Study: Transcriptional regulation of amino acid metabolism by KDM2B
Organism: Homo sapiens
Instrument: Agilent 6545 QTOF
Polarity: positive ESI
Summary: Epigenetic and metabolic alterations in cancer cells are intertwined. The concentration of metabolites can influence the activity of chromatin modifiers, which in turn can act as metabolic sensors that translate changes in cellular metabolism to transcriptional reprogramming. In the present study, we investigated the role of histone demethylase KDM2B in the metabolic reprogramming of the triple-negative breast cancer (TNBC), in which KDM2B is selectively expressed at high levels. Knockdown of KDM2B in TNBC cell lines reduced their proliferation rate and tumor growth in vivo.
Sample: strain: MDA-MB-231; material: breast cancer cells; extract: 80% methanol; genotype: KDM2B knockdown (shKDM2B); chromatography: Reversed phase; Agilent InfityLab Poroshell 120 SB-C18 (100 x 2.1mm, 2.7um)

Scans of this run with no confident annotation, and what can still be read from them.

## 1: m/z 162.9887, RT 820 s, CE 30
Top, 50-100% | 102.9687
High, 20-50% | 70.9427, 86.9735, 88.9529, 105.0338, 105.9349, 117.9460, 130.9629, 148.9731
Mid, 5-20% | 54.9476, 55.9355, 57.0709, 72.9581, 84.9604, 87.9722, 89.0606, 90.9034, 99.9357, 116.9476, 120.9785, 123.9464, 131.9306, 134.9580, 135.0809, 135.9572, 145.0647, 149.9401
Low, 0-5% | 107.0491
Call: Likely inorganic or metal-containing ion.

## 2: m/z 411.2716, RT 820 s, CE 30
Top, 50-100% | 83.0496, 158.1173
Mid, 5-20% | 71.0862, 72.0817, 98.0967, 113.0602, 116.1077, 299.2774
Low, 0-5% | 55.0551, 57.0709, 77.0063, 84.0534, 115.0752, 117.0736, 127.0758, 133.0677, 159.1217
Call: Likely multiply charged ion. This ion alone may not settle the call.

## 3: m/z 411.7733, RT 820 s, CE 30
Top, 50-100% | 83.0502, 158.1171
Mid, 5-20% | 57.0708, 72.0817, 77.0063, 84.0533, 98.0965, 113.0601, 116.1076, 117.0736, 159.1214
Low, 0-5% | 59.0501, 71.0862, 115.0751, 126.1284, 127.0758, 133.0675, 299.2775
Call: By mass alone: 116.1076 C6H14NO+, 113.0601 C6H9O2+, 98.0965 C6H12N+. The spectrum may be mixed.

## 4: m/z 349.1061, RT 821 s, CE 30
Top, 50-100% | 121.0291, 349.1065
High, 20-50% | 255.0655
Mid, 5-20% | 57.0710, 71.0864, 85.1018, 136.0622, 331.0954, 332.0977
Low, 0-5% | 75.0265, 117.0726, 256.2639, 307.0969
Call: Likely formula C21H16O5 ([M+H]+, ion C21H17O5+).
Peak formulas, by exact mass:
- 349.1065 precursor
- 307.0969 C19H15O4+ loss of C2H2O
- 255.0655 C15H11O4+ loss of C6H6O
- 121.0291 C7H5O2+

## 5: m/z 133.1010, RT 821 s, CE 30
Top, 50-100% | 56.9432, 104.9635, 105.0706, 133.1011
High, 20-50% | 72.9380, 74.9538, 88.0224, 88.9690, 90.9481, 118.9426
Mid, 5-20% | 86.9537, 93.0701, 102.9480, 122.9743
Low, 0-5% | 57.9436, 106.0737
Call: Likely inorganic or metal-containing ion. The spectrum may be mixed.

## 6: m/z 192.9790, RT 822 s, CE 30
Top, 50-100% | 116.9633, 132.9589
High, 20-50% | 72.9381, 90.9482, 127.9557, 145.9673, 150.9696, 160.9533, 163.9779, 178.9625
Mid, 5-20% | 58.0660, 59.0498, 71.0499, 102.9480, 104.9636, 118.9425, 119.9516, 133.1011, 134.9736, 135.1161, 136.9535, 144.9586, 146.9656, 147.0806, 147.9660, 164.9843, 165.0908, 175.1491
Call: Likely inorganic or metal-containing ion.

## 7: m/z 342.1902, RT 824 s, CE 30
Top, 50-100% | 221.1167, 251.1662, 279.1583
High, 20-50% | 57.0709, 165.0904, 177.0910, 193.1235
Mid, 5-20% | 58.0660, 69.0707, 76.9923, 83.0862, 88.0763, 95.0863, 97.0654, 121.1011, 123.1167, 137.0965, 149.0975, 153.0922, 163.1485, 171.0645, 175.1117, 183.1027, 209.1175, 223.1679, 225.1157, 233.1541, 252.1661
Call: Tentative composition C17H28NO6+. A better scan would help confirm this.

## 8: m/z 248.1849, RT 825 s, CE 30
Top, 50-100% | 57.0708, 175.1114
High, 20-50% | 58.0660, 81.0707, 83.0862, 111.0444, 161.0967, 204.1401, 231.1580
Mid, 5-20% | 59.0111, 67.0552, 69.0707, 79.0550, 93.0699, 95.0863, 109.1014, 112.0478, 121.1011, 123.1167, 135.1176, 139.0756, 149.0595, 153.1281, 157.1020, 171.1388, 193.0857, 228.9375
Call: Tentative composition C12H26NO4+.
Peak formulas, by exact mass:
- 171.1388 C10H19O2+ loss of C2H7NO2
- 153.1281 C10H17O+ loss of C2H9NO3
- 135.1176 C10H15+
- 123.1167 C9H15+
- 121.1011 C9H13+
- 111.0444 C6H7O2+
- 109.1014 C8H13+
- 95.0863 C7H11+
- 93.0699 C7H9+
- 83.0862 C6H11+
- 81.0707 C6H9+
- 79.0550 C6H7+
- 69.0707 C5H9+
- 67.0552 C5H7+
- 58.0660 C3H8N+
- 57.0708 C4H9+

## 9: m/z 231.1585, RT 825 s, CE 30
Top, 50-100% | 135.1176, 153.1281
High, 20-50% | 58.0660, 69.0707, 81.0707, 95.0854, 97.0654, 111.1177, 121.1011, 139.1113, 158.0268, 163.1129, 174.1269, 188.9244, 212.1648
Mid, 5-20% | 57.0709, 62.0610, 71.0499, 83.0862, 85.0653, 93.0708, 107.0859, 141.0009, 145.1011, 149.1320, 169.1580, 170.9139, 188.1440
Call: [M+H]+ of C12H22O4; probably Dodecanedioic acid, O=C(O)CCCCCCCCCCC(=O)O or a near isomer.
Peak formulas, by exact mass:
- 163.1129 C11H15O+ loss of CH8O3
- 153.1281 C10H17O+ loss of C2H6O3
- 149.1320 C11H17+ loss of CH6O4
- 145.1011 C11H13+ loss of CH10O4
- 139.1113 C9H15O+ loss of C3H8O3
- 135.1176 C10H15+ loss of C2H8O4
- 121.1011 C9H13+
- 111.1177 C8H15+
- 107.0859 C8H11+
- 97.0654 C6H9O+
- 95.0854 C7H11+
- 93.0708 C7H9+
- 85.0653 C5H9O+
- 83.0862 C6H11+
- 81.0707 C6H9+
- 71.0499 C4H7O+
- 69.0707 C5H9+
- 57.0709 C4H9+
Chance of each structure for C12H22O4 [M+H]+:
- Dodecanedioic acid, O=C(O)CCCCCCCCCCC(=O)O (0.34)
- 11-methoxy-11-oxoundecanoic acid, COC(=O)CCCCCCCCCC(=O)O (0.21)
- something else (0.45)

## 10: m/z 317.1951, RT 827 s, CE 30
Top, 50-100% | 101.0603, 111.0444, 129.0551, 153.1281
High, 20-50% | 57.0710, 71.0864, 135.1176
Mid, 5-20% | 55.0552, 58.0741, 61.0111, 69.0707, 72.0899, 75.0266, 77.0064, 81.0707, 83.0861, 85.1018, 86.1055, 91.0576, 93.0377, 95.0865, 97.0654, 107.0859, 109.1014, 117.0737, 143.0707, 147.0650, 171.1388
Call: Likely formula C16H28O6 ([M+H]+, ion C16H29O6+).
Peak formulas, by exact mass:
- 171.1388 C10H19O2+
- 153.1281 C10H17O+
- 147.0650 C6H11O4+
- 143.0707 C7H11O3+
- 135.1176 C10H15+
- 129.0551 C6H9O3+
- 111.0444 C6H7O2+
- 109.1014 C8H13+
- 107.0859 C8H11+
- 101.0603 C5H9O2+
- 97.0654 C6H9O+
- 95.0865 C7H11+
- 85.1018 C6H13+
- 83.0861 C6H11+
- 81.0707 C6H9+
- 71.0864 C5H11+
- 69.0707 C5H9+
- 57.0710 C4H9+
- 55.0552 C4H7+

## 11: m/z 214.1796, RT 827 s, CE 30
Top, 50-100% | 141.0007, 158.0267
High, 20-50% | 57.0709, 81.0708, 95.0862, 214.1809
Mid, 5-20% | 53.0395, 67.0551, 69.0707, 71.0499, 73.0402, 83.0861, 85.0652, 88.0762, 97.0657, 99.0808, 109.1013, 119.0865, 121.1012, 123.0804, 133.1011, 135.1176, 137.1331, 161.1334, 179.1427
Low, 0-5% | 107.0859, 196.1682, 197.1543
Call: Likely formula C12H20O2 ([M+NH4]+, ion C12H24NO2+).
Peak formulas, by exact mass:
- 214.1809 precursor
- 197.1543 C12H21O2+ loss of NH3
- 179.1427 C12H19O+ loss of H2O + NH3
- 161.1334 C12H17+ loss of 2 H2O + NH3
- 137.1331 C10H17+ loss of C2H7NO2
- 135.1176 C10H15+ loss of C2H9NO2
- 133.1011 C10H13+ loss of C2H11NO2
- 121.1012 C9H13+ loss of C3H11NO2
- 119.0865 C9H11+ loss of C3H13NO2
- 109.1013 C8H13+
- 107.0859 C8H11+
- 99.0808 C6H11O+
- 97.0657 C6H9O+
- 95.0862 C7H11+
- 85.0652 C5H9O+
- 83.0861 C6H11+
- 81.0708 C6H9+
- 71.0499 C4H7O+
- 69.0707 C5H9+
- 67.0551 C5H7+
- 57.0709 C4H9+
- 53.0395 C4H5+

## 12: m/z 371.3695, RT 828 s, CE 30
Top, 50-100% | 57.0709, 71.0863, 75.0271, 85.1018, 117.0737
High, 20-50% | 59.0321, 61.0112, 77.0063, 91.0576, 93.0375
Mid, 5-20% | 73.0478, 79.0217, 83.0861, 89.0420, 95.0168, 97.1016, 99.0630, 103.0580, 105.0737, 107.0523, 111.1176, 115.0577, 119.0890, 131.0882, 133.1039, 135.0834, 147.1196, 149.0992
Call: By mass alone: 111.1176 C8H15+, 97.1016 C7H13+, 85.1018 C6H13+, 83.0861 C6H11+, 71.0863 C5H11+.

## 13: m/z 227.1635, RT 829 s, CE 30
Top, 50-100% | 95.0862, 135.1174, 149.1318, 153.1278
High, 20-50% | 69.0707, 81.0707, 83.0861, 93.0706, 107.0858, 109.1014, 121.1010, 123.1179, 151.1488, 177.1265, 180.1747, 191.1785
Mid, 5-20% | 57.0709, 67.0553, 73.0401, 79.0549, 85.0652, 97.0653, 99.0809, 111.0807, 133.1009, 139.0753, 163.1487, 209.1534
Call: Likely formula C13H22O3 ([M+H]+, ion C13H23O3+).
Peak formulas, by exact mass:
- 209.1534 C13H21O2+ loss of H2O
- 163.1487 C12H19+ loss of CH2O2 + H2O
- 153.1278 C10H17O+ loss of C3H6O2
- 151.1488 C11H19+ loss of C2H4O3
- 139.0753 C8H11O2+ loss of C5H12O
- 135.1174 C10H15+ loss of C3H8O3
- 133.1009 C10H13+ loss of C3H10O3
- 123.1179 C9H15+
- 121.1010 C9H13+
- 111.0807 C7H11O+
- 109.1014 C8H13+
- 107.0858 C8H11+
- 99.0809 C6H11O+
- 97.0653 C6H9O+
- 95.0862 C7H11+
- 93.0706 C7H9+
- 85.0652 C5H9O+
- 83.0861 C6H11+
- 81.0707 C6H9+
- 79.0549 C6H7+
- 69.0707 C5H9+
- 67.0553 C5H7+
- 57.0709 C4H9+
Chance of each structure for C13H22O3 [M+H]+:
- Methyl dihydrojasmonate, CCCCCC1C(=O)CCC1CC(=O)OC (0.43)
- something else (0.57)

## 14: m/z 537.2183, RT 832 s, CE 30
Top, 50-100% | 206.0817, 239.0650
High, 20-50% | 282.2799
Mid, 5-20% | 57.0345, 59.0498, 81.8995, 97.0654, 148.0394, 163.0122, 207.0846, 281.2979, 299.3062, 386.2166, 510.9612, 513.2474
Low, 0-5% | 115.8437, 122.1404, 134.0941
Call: By mass alone: 97.0654 C6H9O+, 59.0498 C3H7O+. Candidate ion formulas, none certain: C22H38N2O11P+ (score 0.08, explains 66%).

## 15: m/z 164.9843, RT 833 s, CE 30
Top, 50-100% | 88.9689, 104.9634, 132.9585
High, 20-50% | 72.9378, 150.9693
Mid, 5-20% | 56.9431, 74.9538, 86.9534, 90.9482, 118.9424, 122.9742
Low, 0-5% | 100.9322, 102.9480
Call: Likely inorganic or metal-containing ion.
